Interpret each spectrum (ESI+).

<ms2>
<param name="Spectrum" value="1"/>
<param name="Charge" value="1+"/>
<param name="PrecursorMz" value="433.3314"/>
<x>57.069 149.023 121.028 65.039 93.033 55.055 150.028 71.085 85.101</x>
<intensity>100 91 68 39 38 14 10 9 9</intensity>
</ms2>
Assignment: Ion C27H45O4+, likely [M+H]+ of C27H44O4; structure open. Likely class: Benzene and substituted derivatives. Eluted at 598 s.
Ranked candidates for C27H44O4 [M+H]+: CC(C)CCCCCCCCOC(=O)c1ccccc1C(=O)OCCCCCC(C)C, p=0.17; CC(C)CCCCCCCOC(=O)c1ccccc1C(=O)OCCCCCCC(C)C, p=0.14; 2-O-decyl 1-O-nonyl benzene-1,2-dicarboxylate, CCCCCCCCCCOC(=O)c1ccccc1C(=O)OCCCCCCCCC, p=0.10; 2-O-(8-methylnonyl) 1-O-nonyl benzene-1,2-dicarboxylate, CCCCCCCCCOC(=O)c1ccccc1C(=O)OCCCCCCCC(C)C, p=0.05; other, p=0.54
Annotated peaks: 55.055 C4H7+; 57.069 C4H9+; 65.039 C5H5+; 71.085 C5H11+; 85.101 C6H13+; 93.033 C6H5O+; 121.028 C7H5O2+; 149.023 C8H5O3+

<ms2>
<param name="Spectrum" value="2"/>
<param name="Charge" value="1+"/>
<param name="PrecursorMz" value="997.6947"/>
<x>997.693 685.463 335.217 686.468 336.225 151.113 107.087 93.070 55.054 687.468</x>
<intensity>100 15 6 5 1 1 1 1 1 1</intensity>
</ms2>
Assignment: Tentative composition C57H98NaO12+. Eluted at 606 s.
Annotated peaks: 55.054 C4H7+; 93.070 C7H9+; 997.693 precursor

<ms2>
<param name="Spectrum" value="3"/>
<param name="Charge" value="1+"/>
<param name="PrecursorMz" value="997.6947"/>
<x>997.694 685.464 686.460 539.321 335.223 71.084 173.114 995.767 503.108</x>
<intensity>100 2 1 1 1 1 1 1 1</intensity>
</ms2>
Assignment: Tentative composition C57H98NaO12+. Eluted at 614 s.

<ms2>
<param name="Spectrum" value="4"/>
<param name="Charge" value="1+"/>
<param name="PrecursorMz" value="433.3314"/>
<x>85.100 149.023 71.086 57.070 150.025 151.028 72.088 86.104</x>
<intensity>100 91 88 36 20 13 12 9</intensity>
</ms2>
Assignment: Ion C27H45O4+, likely [M+H]+ of C27H44O4; structure open. Likely class: Benzene and substituted derivatives. Eluted at 601 s.
Ranked candidates for C27H44O4 [M+H]+: CC(C)CCCCCCCOC(=O)c1ccccc1C(=O)OCCCCCCC(C)C, p=0.14; 2-O-decyl 1-O-nonyl benzene-1,2-dicarboxylate, CCCCCCCCCCOC(=O)c1ccccc1C(=O)OCCCCCCCCC, p=0.09; other, p=0.77
Annotated peaks: 57.070 C4H9+; 71.086 C5H11+; 85.100 C6H13+; 149.023 C8H5O3+

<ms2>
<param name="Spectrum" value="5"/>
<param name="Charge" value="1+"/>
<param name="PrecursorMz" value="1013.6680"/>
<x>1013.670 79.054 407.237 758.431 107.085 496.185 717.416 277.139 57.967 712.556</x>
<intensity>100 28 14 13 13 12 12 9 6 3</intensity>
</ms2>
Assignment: Tentative composition C57H98KO12+. Eluted at 608 s.
Annotated peaks: 79.054 C6H7+; 107.085 C8H11+; 496.185 C26H33KO7+•; 712.556 C47H77KO2+•; 717.416 C35H66KO12+; 1013.670 precursor

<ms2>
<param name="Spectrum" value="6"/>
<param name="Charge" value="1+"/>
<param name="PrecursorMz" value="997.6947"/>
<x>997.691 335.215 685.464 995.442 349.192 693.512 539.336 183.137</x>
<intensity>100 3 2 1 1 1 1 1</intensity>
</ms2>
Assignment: Tentative composition C57H98NaO12+. Eluted at 617 s.

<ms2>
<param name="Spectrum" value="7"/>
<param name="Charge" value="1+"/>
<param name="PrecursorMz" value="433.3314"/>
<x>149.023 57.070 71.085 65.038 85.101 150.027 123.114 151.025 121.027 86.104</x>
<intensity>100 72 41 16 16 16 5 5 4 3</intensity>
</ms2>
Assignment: Ion C27H45O4+, likely [M+H]+ of C27H44O4; structure open. Likely class: Benzene and substituted derivatives. Eluted at 600 s.
Ranked candidates for C27H44O4 [M+H]+: CC(C)CCCCCCCOC(=O)c1ccccc1C(=O)OCCCCCCC(C)C, p=0.14; 2-O-decyl 1-O-nonyl benzene-1,2-dicarboxylate, CCCCCCCCCCOC(=O)c1ccccc1C(=O)OCCCCCCCCC, p=0.09; other, p=0.77
Annotated peaks: 57.070 C4H9+; 65.038 C5H5+; 71.085 C5H11+; 85.101 C6H13+; 149.023 C8H5O3+

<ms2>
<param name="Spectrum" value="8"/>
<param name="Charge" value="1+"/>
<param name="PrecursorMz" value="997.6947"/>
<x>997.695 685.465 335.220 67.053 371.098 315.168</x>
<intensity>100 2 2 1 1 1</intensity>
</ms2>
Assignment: Tentative composition C57H98NaO12+. Eluted at 608 s.
Annotated peaks: 67.053 C5H7+; 371.098 C16H19O10+; 997.695 precursor

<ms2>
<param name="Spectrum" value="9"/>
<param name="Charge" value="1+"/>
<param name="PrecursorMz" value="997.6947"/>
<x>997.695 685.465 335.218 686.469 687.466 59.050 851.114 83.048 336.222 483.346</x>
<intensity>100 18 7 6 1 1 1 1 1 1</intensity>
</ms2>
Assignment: Tentative composition C57H98NaO12+. Eluted at 611 s.
Annotated peaks: 59.050 C3H7O+; 335.218 C18H32NaO4+; 997.695 precursor

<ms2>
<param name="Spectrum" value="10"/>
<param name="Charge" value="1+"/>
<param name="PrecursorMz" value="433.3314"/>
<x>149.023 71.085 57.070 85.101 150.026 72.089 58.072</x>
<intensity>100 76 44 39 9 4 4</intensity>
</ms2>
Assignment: Ion C27H45O4+, likely [M+H]+ of C27H44O4; structure open. Likely class: Benzene and substituted derivatives. Eluted at 598 s.
Ranked candidates for C27H44O4 [M+H]+: CC(C)CCCCCCCOC(=O)c1ccccc1C(=O)OCCCCCCC(C)C, p=0.14; 2-O-decyl 1-O-nonyl benzene-1,2-dicarboxylate, CCCCCCCCCCOC(=O)c1ccccc1C(=O)OCCCCCCCCC, p=0.09; other, p=0.77
Annotated peaks: 57.070 C4H9+; 71.085 C5H11+; 85.101 C6H13+; 149.023 C8H5O3+

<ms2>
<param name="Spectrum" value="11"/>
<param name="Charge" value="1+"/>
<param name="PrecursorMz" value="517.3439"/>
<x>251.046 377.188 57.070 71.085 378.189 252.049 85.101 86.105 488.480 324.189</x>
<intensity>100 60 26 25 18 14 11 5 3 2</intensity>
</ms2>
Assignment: Small ions: 85.101 C6H13+, 71.085 C5H11+, 57.070 C4H9+. Formula: undetermined. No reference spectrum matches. Eluted at 616 s.

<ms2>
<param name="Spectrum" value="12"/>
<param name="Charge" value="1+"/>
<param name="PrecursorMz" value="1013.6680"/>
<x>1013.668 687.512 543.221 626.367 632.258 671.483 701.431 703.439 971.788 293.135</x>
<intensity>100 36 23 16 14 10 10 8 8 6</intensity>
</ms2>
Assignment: Tentative composition C57H98KO12+. Eluted at 607 s.
Annotated peaks: 626.367 C33H54O11+•; 632.258 C31H45KO11+•; 687.512 C44H72KO3+; 1013.668 precursor

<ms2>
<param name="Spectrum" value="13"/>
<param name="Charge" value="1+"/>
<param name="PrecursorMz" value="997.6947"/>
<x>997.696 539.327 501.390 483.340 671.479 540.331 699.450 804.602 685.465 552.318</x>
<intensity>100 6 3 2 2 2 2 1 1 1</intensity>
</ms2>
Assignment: Tentative composition C57H98NaO12+. A better scan would help confirm this. Eluted at 615 s.

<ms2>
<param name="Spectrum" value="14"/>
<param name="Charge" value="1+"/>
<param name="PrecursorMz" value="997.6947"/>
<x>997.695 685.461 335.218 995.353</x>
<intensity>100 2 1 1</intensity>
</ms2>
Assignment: Tentative composition C57H98NaO12+. Eluted at 606 s.
Annotated peaks: 335.218 C18H32NaO4+; 685.461 C39H66NaO8+; 997.695 precursor

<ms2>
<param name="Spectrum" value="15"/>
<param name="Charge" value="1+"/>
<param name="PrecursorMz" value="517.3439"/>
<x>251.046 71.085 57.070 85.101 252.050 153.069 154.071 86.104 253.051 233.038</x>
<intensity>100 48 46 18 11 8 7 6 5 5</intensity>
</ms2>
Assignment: Small ions: 85.101 C6H13+, 71.085 C5H11+, 57.070 C4H9+. Formula: undetermined. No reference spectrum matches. Eluted at 616 s.

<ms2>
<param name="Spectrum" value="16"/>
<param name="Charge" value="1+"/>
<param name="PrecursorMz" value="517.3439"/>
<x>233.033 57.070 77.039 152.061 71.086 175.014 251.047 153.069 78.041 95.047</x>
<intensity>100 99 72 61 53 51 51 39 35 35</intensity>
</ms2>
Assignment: Small ions: 77.039 C6H5+, 71.086 C5H11+, 57.070 C4H9+. Formula: undetermined. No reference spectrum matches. Eluted at 616 s.

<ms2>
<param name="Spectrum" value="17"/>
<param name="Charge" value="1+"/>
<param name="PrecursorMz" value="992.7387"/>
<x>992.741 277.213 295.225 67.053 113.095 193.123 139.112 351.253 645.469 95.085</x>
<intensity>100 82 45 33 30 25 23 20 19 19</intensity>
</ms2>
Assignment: Tentative composition C57H102NO12+. Likely class: Glycerolipids. Eluted at 611 s.
Annotated peaks: 67.053 C5H7+; 95.085 C7H11+; 113.095 C7H13O+; 139.112 C9H15O+; 193.123 C12H17O2+; 295.225 C18H31O3+; 351.253 C21H35O4+; 645.469 C39H65O7+; 992.741 precursor

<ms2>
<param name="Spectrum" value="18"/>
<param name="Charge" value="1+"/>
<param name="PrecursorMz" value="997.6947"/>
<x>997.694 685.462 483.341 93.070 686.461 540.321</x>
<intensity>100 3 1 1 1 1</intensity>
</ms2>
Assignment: Tentative composition C57H98NaO12+. Eluted at 612 s.
Annotated peaks: 93.070 C7H9+; 685.462 C39H66NaO8+; 997.694 precursor

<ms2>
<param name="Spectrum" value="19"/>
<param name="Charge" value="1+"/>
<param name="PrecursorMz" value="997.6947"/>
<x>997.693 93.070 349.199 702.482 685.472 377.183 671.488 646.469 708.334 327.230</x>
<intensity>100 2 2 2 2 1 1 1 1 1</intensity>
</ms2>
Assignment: Tentative composition C57H98NaO12+. Eluted at 618 s.
Annotated peaks: 93.070 C7H9+; 349.199 C18H30NaO5+; 997.693 precursor

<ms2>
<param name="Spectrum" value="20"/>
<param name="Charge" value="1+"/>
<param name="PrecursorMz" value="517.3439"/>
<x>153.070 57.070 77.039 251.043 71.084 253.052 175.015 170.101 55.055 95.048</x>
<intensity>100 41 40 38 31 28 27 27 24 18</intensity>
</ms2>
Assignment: Small ions: 77.039 C6H5+, 57.070 C4H9+. Formula: undetermined. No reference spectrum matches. Eluted at 617 s.

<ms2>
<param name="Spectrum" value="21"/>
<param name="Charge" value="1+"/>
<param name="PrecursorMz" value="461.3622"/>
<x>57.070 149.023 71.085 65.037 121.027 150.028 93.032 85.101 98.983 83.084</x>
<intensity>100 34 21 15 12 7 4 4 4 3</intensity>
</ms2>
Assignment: Ion C29H49O4+, likely [M+H]+ of C29H48O4; structure open. Likely class: Benzene and substituted derivatives. Eluted at 618 s.
Ranked candidates for C29H48O4 [M+H]+: CC(C)CCCCCCCCCCOC(=O)c1ccccc1C(=O)OCCCCCC(C)C, p=0.10; CC(C)CCCCCCCCOC(=O)c1ccccc1C(=O)OCCCCCCCC(C)C, p=0.09; 1-O-decyl 2-O-undecyl benzene-1,2-dicarboxylate, CCCCCCCCCCCOC(=O)c1ccccc1C(=O)OCCCCCCCCCC, p=0.04; 1-O-decyl 2-O-(9-methyldecyl) benzene-1,2-dicarboxylate, CCCCCCCCCCOC(=O)c1ccccc1C(=O)OCCCCCCCCC(C)C, p=0.04; other, p=0.73
Annotated peaks: 57.070 C4H9+; 71.085 C5H11+; 85.101 C6H13+; 121.027 C7H5O2+; 149.023 C8H5O3+

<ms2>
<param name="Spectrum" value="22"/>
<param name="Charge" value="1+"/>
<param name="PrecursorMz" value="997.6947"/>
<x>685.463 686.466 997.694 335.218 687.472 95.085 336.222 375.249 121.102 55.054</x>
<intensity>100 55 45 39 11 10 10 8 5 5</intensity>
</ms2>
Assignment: Tentative composition C57H98NaO12+. Eluted at 614 s.
Annotated peaks: 55.054 C4H7+; 95.085 C7H11+; 121.102 C9H13+; 335.218 C18H32NaO4+; 375.249 C21H36NaO4+; 997.694 precursor

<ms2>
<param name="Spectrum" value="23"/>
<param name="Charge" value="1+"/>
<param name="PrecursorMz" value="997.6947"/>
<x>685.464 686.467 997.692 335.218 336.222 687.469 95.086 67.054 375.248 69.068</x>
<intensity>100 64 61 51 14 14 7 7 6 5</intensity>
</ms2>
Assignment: Tentative composition C57H98NaO12+. Eluted at 605 s.
Annotated peaks: 67.054 C5H7+; 95.086 C7H11+; 335.218 C18H32NaO4+; 997.692 precursor

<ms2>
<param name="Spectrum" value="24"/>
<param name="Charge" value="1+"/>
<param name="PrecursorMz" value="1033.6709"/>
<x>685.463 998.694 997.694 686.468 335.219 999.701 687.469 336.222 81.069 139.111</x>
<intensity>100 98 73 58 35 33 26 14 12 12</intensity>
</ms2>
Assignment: Neutral losses: HCl to 997.694. Formula: undetermined. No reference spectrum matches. Eluted at 602 s.

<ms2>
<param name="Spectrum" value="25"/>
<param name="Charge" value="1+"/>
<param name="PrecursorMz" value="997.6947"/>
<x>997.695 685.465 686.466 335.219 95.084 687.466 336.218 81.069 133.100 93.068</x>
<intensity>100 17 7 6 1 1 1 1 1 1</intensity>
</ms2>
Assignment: Tentative composition C57H98NaO12+. Eluted at 613 s.
Annotated peaks: 335.219 C18H32NaO4+; 997.695 precursor

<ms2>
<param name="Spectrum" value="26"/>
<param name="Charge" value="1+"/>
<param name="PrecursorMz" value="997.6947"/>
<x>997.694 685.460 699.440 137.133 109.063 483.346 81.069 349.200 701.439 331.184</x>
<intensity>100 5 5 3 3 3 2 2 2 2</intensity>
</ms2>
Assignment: Tentative composition C57H98NaO12+. Eluted at 617 s.
Annotated peaks: 81.069 C6H9+; 109.063 C5H10NaO+; 137.133 C10H17+; 699.440 C39H64NaO9+; 997.694 precursor

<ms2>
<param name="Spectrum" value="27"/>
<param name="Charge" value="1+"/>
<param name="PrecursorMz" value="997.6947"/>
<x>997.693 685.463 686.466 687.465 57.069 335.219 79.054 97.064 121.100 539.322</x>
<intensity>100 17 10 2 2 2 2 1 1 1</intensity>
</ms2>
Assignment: Tentative composition C57H98NaO12+. Eluted at 614 s.
Annotated peaks: 57.069 C4H9+; 79.054 C6H7+; 335.219 C18H32NaO4+; 685.463 C39H66NaO8+; 997.693 precursor

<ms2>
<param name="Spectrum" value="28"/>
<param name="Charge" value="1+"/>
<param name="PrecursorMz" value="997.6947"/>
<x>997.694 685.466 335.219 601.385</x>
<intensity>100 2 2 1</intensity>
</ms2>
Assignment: Tentative composition C57H98NaO12+. Eluted at 605 s.
Annotated peaks: 335.219 C18H32NaO4+; 997.694 precursor

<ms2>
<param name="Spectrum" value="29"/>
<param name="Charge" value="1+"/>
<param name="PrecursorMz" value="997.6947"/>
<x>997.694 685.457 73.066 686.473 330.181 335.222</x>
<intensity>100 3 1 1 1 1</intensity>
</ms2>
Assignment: Tentative composition C57H98NaO12+. A better scan would help confirm this. Eluted at 603 s.
Annotated peaks: 73.066 C4H9O+; 335.222 C20H31O4+; 997.694 precursor

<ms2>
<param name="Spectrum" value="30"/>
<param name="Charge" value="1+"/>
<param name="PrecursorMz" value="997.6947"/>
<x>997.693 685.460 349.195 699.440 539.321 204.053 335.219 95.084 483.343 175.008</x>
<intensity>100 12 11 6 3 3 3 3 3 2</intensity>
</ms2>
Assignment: Tentative composition C57H98NaO12+. Eluted at 615 s.
Annotated peaks: 175.008 C2H7O9+; 204.053 C13H9NaO+•; 335.219 C18H32NaO4+; 349.195 C27H25+; 483.343 C29H48NaO4+; 699.440 C39H64NaO9+; 997.693 precursor

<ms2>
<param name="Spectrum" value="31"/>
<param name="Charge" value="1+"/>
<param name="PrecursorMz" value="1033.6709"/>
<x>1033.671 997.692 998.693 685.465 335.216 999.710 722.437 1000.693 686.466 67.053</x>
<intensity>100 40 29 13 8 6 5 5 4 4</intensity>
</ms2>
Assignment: Neutral losses: HCl to 997.692. Small ions: 67.053 C5H7+. Formula: undetermined. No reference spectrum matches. Eluted at 599 s.

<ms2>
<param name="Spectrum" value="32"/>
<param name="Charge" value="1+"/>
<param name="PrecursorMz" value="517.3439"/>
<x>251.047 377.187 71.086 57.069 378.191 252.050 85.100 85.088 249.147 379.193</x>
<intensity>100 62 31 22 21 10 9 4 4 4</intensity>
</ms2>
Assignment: Small ions: 85.100 C6H13+, 71.086 C5H11+, 57.069 C4H9+. Formula: undetermined. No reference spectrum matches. Eluted at 613 s.

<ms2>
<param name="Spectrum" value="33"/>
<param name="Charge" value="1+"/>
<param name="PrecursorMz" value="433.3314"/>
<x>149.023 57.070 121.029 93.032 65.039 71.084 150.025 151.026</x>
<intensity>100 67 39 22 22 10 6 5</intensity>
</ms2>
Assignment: Ion C27H45O4+, likely [M+H]+ of C27H44O4; structure open. Likely class: Benzene and substituted derivatives. Eluted at 600 s.
Ranked candidates for C27H44O4 [M+H]+: CC(C)CCCCCCCCOC(=O)c1ccccc1C(=O)OCCCCCC(C)C, p=0.17; CC(C)CCCCCCCOC(=O)c1ccccc1C(=O)OCCCCCCC(C)C, p=0.14; 2-O-decyl 1-O-nonyl benzene-1,2-dicarboxylate, CCCCCCCCCCOC(=O)c1ccccc1C(=O)OCCCCCCCCC, p=0.10; 2-O-(8-methylnonyl) 1-O-nonyl benzene-1,2-dicarboxylate, CCCCCCCCCOC(=O)c1ccccc1C(=O)OCCCCCCCC(C)C, p=0.05; other, p=0.54
Annotated peaks: 57.070 C4H9+; 65.039 C5H5+; 121.029 C7H5O2+; 149.023 C8H5O3+

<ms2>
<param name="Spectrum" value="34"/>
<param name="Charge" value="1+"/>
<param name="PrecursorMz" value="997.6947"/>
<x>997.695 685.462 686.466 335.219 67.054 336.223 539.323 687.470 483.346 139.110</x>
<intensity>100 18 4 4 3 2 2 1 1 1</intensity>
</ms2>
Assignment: Tentative composition C57H98NaO12+. Eluted at 612 s.
Annotated peaks: 67.054 C5H7+; 139.110 C7H16NaO+; 335.219 C18H32NaO4+; 685.462 C39H66NaO8+; 997.695 precursor

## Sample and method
Organism or sample type: Tunicata
Instrument: 6545 Q-TOF LC/MS
Preparation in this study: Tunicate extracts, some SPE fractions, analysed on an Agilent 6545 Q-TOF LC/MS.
Material: tunicate
Method: Agilent 6545 Q-TOF LC/MS
Data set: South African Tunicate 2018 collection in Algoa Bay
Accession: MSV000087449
